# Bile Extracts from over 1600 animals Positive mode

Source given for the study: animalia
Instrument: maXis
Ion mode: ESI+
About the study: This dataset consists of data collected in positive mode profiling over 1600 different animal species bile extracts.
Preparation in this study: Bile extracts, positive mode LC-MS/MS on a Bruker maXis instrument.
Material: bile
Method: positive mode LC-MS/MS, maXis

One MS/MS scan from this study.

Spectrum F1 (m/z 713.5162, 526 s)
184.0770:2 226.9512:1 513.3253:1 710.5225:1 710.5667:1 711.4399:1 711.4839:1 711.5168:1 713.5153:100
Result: Best ion formula, uncertain: C39H74N2O7P+. Another ion of the same compound would help confirm this.
